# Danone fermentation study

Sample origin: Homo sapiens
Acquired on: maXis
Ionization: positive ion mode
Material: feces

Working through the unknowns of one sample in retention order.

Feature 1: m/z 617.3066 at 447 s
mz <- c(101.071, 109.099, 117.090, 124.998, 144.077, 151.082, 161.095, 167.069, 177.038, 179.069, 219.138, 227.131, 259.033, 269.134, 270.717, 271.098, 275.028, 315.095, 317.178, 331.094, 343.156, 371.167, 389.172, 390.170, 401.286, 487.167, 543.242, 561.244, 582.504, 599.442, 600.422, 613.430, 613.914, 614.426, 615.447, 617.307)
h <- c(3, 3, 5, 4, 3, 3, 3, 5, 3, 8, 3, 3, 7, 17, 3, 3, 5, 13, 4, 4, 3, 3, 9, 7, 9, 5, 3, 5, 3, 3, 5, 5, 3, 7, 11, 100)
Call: Precursor loses C4H8 to 561.244. Fragments with one fitting formula: 101.071 C4H9N2O+.

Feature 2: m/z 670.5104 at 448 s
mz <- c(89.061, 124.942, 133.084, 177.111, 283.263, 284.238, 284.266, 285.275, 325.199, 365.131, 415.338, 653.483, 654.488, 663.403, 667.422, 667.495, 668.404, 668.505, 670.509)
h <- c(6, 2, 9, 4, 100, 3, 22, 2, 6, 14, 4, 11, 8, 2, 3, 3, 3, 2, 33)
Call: Ion formula probably C34H72NO11+. The call may need more than this one scan. (p = 0.57).
Peaks: 283.263 C18H35O2+; 653.483 C34H69O11+ (loss of NH3); 670.509 C34H72NO11+ precursor
Chance of each structure for C34H68O11 [M+NH4]+: C=COCCOCCOCCOCCOCCOCCOCCOCCOCCOCCOCCCCCCCCCCCC: 0.12; none of these: 0.88

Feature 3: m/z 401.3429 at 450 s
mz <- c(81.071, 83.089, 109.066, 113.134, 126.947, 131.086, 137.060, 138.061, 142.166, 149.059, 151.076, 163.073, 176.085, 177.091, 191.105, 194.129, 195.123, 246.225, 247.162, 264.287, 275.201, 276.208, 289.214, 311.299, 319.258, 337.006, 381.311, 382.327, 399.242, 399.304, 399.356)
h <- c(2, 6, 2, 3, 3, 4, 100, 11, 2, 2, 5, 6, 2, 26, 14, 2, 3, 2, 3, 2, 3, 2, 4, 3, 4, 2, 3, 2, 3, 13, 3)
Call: Ion formula probably C27H45O2+. A better scan would help confirm this. (p = 0.75).
Peaks: 137.060 C8H9O2+; 151.076 C9H11O2+; 177.091 C11H13O2+

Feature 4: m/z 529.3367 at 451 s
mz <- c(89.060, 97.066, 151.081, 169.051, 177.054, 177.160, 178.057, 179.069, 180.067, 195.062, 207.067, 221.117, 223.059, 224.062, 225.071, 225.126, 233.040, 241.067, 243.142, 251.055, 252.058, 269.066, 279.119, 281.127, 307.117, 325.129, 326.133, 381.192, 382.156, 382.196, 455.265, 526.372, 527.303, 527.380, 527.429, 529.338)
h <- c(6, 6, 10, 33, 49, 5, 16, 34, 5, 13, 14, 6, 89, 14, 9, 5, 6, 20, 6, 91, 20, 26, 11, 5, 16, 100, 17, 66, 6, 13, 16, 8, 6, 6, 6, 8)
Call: Ion formula probably C28H49O9+. A better scan would help confirm this.

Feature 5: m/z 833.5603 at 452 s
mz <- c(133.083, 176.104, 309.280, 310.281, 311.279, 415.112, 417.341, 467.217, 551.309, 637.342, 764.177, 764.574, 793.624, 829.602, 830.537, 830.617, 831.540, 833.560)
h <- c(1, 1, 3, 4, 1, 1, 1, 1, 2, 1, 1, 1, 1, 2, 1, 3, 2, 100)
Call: Ion formula probably C42H82NaO14+. Another ion of the same compound would help confirm this.

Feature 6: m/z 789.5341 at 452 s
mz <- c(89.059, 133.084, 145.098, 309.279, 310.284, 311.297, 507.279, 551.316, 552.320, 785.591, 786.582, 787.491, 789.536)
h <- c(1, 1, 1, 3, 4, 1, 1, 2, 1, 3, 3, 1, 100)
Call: Ion formula C40H78NaO13+; adduct and structure open. Another ion of the same compound would help confirm this.

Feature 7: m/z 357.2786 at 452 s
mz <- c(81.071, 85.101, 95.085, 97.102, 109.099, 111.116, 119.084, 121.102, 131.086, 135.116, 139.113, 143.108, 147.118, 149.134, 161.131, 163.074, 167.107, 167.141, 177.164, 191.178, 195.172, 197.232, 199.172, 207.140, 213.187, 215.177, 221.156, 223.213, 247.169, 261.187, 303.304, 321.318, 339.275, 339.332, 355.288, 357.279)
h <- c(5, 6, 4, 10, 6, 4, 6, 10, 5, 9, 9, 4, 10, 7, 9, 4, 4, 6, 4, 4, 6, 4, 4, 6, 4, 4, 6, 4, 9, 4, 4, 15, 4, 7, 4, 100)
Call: Ion formula C24H37O2+; adduct and structure open.

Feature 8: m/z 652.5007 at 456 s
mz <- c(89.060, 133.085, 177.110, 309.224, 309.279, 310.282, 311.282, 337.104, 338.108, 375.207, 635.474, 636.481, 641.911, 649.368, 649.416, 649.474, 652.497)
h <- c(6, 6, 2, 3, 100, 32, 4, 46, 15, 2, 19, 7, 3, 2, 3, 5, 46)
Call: Ion formula C34H70NO10+; adduct and structure open.

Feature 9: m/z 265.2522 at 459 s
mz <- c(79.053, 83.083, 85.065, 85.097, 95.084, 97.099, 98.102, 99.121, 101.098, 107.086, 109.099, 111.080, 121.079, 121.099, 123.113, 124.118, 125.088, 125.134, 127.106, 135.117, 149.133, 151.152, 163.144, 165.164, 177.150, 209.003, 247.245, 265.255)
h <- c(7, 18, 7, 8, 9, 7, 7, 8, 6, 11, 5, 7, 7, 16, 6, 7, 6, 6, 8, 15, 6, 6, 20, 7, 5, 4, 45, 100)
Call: Fragments with one fitting formula: 165.164 C12H21+, 135.117 C10H15+, 111.080 C7H11O+, 85.065 C5H9O+.

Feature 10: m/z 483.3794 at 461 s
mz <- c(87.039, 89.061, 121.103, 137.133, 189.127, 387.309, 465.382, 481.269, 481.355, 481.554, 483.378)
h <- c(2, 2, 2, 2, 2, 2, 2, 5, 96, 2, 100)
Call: Ion formula probably C30H52NaO3+. A better scan would help confirm this.

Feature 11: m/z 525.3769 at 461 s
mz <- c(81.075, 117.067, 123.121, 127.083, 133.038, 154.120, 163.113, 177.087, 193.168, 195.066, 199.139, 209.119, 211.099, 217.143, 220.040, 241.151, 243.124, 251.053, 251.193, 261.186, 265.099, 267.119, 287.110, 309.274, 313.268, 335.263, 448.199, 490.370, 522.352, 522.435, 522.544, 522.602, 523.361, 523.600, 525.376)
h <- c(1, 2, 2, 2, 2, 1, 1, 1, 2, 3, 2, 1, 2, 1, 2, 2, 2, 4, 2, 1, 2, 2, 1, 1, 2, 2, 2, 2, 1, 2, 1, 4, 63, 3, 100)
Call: Ion formula C28H54NaO7+; adduct and structure open. A better scan would help confirm this.

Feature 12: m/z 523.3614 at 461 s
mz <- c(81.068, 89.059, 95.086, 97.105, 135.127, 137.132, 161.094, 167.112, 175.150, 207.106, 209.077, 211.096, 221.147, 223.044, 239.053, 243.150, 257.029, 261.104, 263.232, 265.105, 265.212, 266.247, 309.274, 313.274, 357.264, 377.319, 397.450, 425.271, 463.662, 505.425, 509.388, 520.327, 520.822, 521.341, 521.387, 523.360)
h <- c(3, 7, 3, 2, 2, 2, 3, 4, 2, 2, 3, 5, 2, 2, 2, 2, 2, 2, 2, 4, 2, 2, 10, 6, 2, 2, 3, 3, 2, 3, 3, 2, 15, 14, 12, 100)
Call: Ion formula probably C30H51O7+. A better scan would help confirm this.

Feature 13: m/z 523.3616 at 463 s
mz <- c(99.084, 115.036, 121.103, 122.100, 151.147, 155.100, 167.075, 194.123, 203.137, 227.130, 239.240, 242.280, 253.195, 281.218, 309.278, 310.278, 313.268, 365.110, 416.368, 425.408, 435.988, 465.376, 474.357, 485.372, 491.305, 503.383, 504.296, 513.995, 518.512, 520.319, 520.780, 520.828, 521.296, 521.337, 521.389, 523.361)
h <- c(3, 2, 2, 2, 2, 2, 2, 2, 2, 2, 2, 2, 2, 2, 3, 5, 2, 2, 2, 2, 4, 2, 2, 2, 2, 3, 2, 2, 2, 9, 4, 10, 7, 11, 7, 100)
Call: Ion formula probably C30H51O7+. A better scan would help confirm this.

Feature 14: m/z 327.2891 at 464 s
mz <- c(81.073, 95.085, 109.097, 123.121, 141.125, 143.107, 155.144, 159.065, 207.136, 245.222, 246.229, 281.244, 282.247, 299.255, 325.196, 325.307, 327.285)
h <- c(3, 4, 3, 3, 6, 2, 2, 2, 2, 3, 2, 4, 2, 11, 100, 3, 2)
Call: Ion formula probably C20H39O3+. A better scan would help confirm this. Much of the strong signal is not assigned to this ion.

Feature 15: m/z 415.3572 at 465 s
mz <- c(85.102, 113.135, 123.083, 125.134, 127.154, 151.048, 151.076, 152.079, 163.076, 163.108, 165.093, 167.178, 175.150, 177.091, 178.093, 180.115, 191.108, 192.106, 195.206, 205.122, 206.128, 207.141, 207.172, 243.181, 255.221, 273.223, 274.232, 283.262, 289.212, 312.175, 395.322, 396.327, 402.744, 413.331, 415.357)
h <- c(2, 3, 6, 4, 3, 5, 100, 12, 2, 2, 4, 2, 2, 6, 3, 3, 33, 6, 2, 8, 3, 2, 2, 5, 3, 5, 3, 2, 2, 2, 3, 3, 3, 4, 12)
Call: Ion formula probably C28H47O2+. A better scan would help confirm this. (p = 0.81).
Peaks: 151.076 C9H11O2+; 177.091 C11H13O2+; 205.122 C13H17O2+; 415.357 C28H47O2+ precursor
Chance of each structure for C28H46O2 [M+H]+: CC(C)=CCCC(C)CCCC(C)CCCC1(C)CCc2cc(O)c(C)c(C)c2O1: 0.05; CC(C)=CCCC(C)CCCC(C)CCCC1(C)CCc2c(C)c(O)cc(C)c2O1: 0.03; CC(=CCCC1(C)CCc2cc(O)c(C)c(C)c2O1)CCCC(C)CCCC(C)C: 0.03; CC(=CCCC(C)CCCC1(C)CCc2c(C)c(O)cc(C)c2O1)CCCC(C)C: 0.03; CC(=CCCC(C)CCCC1(C)CCc2cc(O)c(C)c(C)c2O1)CCCC(C)C: 0.03; none of these: 0.83

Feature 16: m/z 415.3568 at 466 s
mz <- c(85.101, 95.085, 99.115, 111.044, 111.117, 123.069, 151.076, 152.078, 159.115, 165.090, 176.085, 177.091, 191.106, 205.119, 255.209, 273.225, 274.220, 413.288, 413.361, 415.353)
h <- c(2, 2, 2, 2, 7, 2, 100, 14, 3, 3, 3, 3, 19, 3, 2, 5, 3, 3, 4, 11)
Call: Ion formula probably C28H47O2+. A better scan would help confirm this. (p = 0.81).
Peaks: 111.117 C8H15+; 151.076 C9H11O2+; 191.106 C12H15O2+; 415.353 C28H47O2+ precursor
Chance of each structure for C28H46O2 [M+H]+: CC(C)=CCCC(C)CCCC(C)CCCC1(C)CCc2cc(O)c(C)c(C)c2O1: 0.05; CC(C)=CCCC(C)CCCC(C)CCCC1(C)CCc2c(C)c(O)cc(C)c2O1: 0.03; CC(=CCCC1(C)CCc2cc(O)c(C)c(C)c2O1)CCCC(C)CCCC(C)C: 0.03; CC(=CCCC(C)CCCC1(C)CCc2c(C)c(O)cc(C)c2O1)CCCC(C)C: 0.03; CC(=CCCC(C)CCCC1(C)CCc2cc(O)c(C)c(C)c2O1)CCCC(C)C: 0.03; none of these: 0.83
